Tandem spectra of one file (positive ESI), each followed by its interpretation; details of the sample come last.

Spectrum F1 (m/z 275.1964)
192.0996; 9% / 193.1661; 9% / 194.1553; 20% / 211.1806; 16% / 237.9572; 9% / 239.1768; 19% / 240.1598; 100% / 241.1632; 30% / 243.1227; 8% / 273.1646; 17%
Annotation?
Best ion formula, uncertain: C13H27N2O4+. Estimated probability 0.88. Retention time: 224 s.
Peak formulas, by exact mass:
- 211.1806 C12H23N2O+ (loss of CH2O2 + H2O)
- 240.1598 C13H22NO3+ (loss of H2O + NH3)

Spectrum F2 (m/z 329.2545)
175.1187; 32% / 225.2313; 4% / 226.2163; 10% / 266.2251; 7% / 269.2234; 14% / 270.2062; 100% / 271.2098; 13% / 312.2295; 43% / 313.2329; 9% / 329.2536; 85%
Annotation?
Ion C16H33N4O3+, likely [M+H]+ of C16H32N4O3; structure open. This scan alone may not settle the call. Estimated probability 0.77. Retention time: 270 s.
Peak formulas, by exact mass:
- 175.1187 C6H15N4O2+ (loss of C10H18O)
- 225.2313 C14H29N2+ (loss of C2H4N2O3)
- 226.2163 C14H28NO+ (loss of C2H5N3O2)
- 269.2234 C15H29N2O2+ (loss of CH4N2O)
- 270.2062 C15H28NO3+ (loss of CH5N3)
- 329.2536 C16H33N4O3+ (precursor)

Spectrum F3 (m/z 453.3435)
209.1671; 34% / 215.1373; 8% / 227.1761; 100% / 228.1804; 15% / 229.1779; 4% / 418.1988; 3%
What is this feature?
Best ion formula, uncertain: C24H45N4O4+. This scan alone may not settle the call. Estimated probability 0.72. Retention time: 82 s.
Peak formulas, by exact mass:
- 227.1761 C12H23N2O2+

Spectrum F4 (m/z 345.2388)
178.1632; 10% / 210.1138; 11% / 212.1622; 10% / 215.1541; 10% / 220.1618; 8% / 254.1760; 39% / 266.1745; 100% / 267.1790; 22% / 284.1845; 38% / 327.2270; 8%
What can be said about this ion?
Best ion formula, uncertain: C17H33N2O5+. Estimated probability 0.57. Retention time: 257 s.
Peak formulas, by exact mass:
- 215.1541 C14H19N2+ (loss of C3H14O5)
- 254.1760 C14H24NO3+ (loss of C3H9NO2)
- 266.1745 C15H24NO3+ (loss of C2H9NO2)
- 284.1845 C15H26NO4+ (loss of C2H7NO)
- 327.2270 C17H31N2O4+ (loss of H2O)

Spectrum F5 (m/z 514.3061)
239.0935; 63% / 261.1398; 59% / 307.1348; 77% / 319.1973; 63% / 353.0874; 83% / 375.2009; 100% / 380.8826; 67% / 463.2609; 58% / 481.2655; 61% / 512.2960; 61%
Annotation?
Best ion formula, uncertain: C32H40N3O3+. This scan alone may not settle the call. Retention time: 234 s.

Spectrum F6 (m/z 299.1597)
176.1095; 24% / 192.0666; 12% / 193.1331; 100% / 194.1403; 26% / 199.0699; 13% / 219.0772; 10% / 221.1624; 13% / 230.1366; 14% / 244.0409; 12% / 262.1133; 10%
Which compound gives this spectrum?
Tentative formulas, best first: C14H23N2O5+, score 0.14. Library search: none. Retention time: 129 s.

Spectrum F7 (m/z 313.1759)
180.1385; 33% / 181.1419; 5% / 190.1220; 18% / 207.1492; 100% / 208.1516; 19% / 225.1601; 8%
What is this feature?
Tentative formulas, best first: C15H25N2O5+, score 0.27. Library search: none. Retention time: 187 s.

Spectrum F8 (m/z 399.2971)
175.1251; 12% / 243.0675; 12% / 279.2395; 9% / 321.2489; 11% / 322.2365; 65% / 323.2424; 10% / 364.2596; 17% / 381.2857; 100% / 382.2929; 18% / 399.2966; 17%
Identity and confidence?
Best ion formula, uncertain: C20H39N4O4+. This scan alone may not settle the call. Estimated probability 0.73. Retention time: 266 s.
Peak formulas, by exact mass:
- 279.2395 C12H31N4O3+ (loss of C8H8O)
- 321.2489 C14H33N4O4+ (loss of C6H6)
- 322.2365 C19H32NO3+ (loss of CH7N3O)
- 364.2596 C20H34N3O3+ (loss of H2O + NH3)
- 381.2857 C20H37N4O3+ (loss of H2O)
- 382.2929 C20H38N4O3+•
- 399.2966 C20H39N4O4+ (precursor)

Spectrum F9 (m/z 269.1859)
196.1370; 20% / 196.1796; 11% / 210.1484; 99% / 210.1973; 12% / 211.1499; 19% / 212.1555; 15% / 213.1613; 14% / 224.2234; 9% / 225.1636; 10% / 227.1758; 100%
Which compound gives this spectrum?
Ion C14H25N2O3+, likely [M+H]+ of C14H24N2O3; structure open. This scan alone may not settle the call. Estimated probability 0.75. Retention time: 198 s.
Peak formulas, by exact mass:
- 210.1484 C12H20NO2+ (loss of C2H5NO)
- 227.1758 C12H23N2O2+ (loss of C2H2O)

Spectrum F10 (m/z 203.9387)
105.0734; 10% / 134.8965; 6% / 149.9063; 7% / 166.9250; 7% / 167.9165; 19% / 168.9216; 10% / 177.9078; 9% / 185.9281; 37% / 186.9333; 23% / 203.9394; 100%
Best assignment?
Likely inorganic or metal-containing ion. Estimated probability 0.65. Retention time: 19 s.

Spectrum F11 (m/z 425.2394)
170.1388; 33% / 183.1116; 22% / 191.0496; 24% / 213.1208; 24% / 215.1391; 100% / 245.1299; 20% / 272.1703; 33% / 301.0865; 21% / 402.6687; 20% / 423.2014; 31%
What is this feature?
Best ion formula, uncertain: C20H33N4O6+. Retention time: 188 s.

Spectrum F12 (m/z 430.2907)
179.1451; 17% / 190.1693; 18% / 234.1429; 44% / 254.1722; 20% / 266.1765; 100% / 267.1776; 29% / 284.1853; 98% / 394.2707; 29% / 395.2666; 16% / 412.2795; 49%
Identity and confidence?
Precursor loses H2O to 412.2795, 2 H2O to 394.2707. Tentative formulas, best first: C21H40N3O6+, score 0.48. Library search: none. Retention time: 242 s.

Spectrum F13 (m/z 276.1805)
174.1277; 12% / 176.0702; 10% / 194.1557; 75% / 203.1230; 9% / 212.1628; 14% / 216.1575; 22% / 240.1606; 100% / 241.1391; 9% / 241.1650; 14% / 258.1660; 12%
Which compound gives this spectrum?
Precursor loses 2 H2O to 240.1606. No confident formula. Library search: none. Retention time: 254 s.

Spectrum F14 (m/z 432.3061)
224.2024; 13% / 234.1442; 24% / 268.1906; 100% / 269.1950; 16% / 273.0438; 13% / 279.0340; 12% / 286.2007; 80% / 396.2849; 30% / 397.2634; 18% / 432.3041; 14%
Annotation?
Best ion formula, uncertain: C21H42N3O6+. Estimated probability 0.57. Retention time: 257 s.
Peak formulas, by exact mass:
- 234.1442 C9H20N3O4+ (loss of C12H22O2)
- 268.1906 C15H26NO3+ (loss of C6H16N2O3)
- 286.2007 C15H28NO4+ (loss of C6H14N2O2)
- 396.2849 C21H38N3O4+ (loss of 2 H2O)
- 432.3041 C21H42N3O6+ (precursor)

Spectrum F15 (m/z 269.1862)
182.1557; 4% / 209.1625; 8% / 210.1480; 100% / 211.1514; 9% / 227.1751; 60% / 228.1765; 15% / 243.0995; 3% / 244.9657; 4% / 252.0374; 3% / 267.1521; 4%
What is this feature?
Best ion formula, uncertain: C17H26NaO+. Possibly formed in the source. Some main peaks are unassigned, so the spectrum may be mixed. Retention time: 200 s.

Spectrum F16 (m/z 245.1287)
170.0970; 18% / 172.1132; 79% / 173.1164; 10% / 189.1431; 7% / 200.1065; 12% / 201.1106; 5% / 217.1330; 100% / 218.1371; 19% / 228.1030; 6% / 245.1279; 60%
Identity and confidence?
Precursor loses CO to 217.1330, CH3NO to 200.1065, C2H5NO2 to 170.0970. No confident formula. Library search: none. Retention time: 183 s.

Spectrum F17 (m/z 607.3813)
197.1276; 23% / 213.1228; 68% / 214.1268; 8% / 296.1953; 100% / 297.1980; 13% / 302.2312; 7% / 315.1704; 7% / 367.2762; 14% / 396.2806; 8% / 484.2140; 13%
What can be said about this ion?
Tentatively CC(C)C(NC(=O)C1CCCN1)C(=O)NC(C(=O)NC(C(=O)N1CCCC1C(=O)N1CCCC1C(=O)O)C(C)C)C(C)C or a related isomer (C30H50N6O7, [M+H]+). Class: Polypeptides. This scan alone may not settle the call. Estimated probability 0.59. Retention time: 187 s.
Structure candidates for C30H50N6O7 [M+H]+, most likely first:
- CC(C)C(NC(=O)C1CCCN1)C(=O)NC(C(=O)NC(C(=O)N1CCCC1C(=O)N1CCCC1C(=O)O)C(C)C)C(C)C (59%)
- CC(C)C(N)C(=O)N1CCCC1C(=O)NC(C(=O)NC(C(=O)N1CCCC1C(=O)N1CCCC1C(=O)O)C(C)C)C(C)C (in silico) (4%)
- none of these (37%)
Peak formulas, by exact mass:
- 197.1276 C10H17N2O2+
- 213.1228 C10H17N2O3+
- 315.1704 C18H23N2O3+
- 396.2806 C16H38N5O6+

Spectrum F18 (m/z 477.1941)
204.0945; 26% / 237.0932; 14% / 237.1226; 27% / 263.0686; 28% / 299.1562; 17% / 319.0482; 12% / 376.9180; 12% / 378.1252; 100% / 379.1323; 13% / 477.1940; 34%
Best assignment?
Best ion formula, uncertain: C20H30N4NaO8+. This ion alone may not settle the call. Estimated probability 0.71. Retention time: 137 s.
Peak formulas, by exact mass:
- 204.0945 C5H15N3NaO4+
- 237.1226 C12H17N2O3+
- 378.1252 C15H21N3NaO7+ (loss of C5H9NO)
- 477.1940 C20H30N4NaO8+ (precursor)

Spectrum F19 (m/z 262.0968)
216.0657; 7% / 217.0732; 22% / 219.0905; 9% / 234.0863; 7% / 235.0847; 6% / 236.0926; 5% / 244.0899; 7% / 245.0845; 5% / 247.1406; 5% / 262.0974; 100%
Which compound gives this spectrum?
Composition C16H12N3O+; not identified further. This scan alone may not settle the call. Retention time: 177 s.

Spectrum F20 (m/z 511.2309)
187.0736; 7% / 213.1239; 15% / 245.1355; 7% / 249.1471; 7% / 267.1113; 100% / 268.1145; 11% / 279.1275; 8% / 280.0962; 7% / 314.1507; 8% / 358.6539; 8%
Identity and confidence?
Best ion formula, uncertain: C28H32N4NaO4+. This ion alone may not settle the call. Estimated probability 0.66. Retention time: 184 s.
Peak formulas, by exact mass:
- 280.0962 C17H14NO3+

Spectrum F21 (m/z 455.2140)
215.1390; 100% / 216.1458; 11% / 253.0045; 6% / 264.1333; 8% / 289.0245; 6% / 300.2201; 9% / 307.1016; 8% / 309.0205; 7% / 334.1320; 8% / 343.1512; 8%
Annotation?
Ion C20H31N4O8+, likely [M+H]+ of C20H30N4O8; structure open. This scan alone may not settle the call. Estimated probability 0.75. Retention time: 132 s.
Structure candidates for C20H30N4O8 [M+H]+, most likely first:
- CC(C)C(NC(=O)C1CCCN1C(=O)C(CCC(=O)O)NC(=O)C1CCC(=O)N1)C(=O)O (in silico) (14%)
- none of these (86%)
Peak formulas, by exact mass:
- 215.1390 C10H19N2O3+
- 264.1333 C13H18N3O3+ (loss of C7H13NO5)
- 343.1512 C15H23N2O7+ (loss of C5H8N2O)

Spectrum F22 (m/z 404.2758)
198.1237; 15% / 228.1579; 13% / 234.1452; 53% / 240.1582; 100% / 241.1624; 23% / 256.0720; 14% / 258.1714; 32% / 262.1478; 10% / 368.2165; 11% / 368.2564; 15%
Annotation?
Tentative formulas, best first: C19H38N3O6+, score 0.18. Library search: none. Retention time: 213 s.

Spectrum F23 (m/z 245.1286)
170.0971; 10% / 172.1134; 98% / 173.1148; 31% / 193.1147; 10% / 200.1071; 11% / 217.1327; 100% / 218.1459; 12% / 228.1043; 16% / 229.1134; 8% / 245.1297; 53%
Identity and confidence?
Precursor loses CO to 217.1327, CH3NO to 200.1071, C2H5NO2 to 170.0971. No confident formula. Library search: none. Retention time: 181 s.

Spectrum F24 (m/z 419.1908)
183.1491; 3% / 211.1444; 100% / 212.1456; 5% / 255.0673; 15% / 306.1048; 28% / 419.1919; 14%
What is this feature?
Best ion formula, uncertain: C18H28N4NaO6+. This ion alone may not settle the call. Estimated probability 0.67. Retention time: 171 s.
Peak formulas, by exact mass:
- 211.1444 C11H19N2O2+
- 306.1048 C12H17N3NaO5+ (loss of C6H11NO)
- 419.1919 C18H28N4NaO6+ (precursor)

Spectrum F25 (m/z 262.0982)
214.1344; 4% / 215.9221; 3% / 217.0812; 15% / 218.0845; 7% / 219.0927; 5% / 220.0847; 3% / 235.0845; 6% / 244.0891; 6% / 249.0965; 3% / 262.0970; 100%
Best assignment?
Best ion formula, uncertain: C16H12N3O+. This scan alone may not settle the call. Retention time: 179 s.

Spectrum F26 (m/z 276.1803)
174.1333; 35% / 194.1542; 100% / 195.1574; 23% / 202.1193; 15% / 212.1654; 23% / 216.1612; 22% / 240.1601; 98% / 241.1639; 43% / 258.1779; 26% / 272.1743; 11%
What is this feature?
Best ion formula, uncertain: C13H26NO5+. Estimated probability 0.68. Retention time: 254 s.
Peak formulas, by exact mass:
- 194.1542 C12H20NO+ (loss of CH6O4)
- 240.1601 C13H22NO3+ (loss of 2 H2O)

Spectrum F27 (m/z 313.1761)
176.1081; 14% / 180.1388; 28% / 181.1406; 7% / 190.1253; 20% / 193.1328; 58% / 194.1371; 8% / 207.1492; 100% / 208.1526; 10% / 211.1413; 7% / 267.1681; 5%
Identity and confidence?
Tentative formulas, best first: C15H25N2O5+, score 0.86. Top candidate: [M+H]+ of C15H24N2O5. If C15H25N2O5+: main product ions: 207.1492 C12H19N2O+, 193.1328 C11H17N2O+, 180.1388 C11H18NO+. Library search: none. Retention time: 180 s.

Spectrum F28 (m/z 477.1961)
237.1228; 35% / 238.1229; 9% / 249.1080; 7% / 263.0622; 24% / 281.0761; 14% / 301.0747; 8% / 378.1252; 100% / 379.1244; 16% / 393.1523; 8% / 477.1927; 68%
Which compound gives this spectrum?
Best ion formula, uncertain: C20H30N4NaO8+. This ion alone may not settle the call. Estimated probability 0.71. Retention time: 140 s.
Peak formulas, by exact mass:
- 237.1228 C12H17N2O3+
- 238.1229 C16H16NO+
- 249.1080 C9H17N2O6+
- 263.0622 C7H11N4O7+
- 281.0761 C12H13N2O6+ (loss of C8H17N2NaO2)
- 301.0747 C8H14N4NaO7+ (loss of C12H16O)
- 378.1252 C15H21N3NaO7+ (loss of C5H9NO)
- 477.1927 C20H30N4NaO8+ (precursor)

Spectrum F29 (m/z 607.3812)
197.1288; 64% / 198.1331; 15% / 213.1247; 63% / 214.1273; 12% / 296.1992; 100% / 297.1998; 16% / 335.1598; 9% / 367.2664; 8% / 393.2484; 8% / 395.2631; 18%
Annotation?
Best ion formula, uncertain: C30H51N6O7+. Estimated probability 0.57. Retention time: 187 s.
Structure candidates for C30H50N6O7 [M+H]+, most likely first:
- CC(C)C(NC(=O)C1CCCN1)C(=O)NC(C(=O)NC(C(=O)N1CCCC1C(=O)N1CCCC1C(=O)O)C(C)C)C(C)C (37%)
- none of these (63%)
Peak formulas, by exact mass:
- 197.1288 C10H17N2O2+
- 335.1598 C17H23N2O5+
- 367.2664 C14H35N6O5+
- 393.2484 C20H33N4O4+
- 395.2631 C20H35N4O4+

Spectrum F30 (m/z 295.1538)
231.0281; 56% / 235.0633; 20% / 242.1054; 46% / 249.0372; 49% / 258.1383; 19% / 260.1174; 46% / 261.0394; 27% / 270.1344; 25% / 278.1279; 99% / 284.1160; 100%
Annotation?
Best ion formula, uncertain: C16H23O5+. This scan alone may not settle the call. Some main peaks are unassigned, so the spectrum may be mixed. Retention time: 255 s.

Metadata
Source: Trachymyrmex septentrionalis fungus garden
Mass spectrometer: maXis
Method: C18 reversed phase, ESI, maXis Q-TOF
Extract: dichloromethane/methanol
Material: fungus garden
Data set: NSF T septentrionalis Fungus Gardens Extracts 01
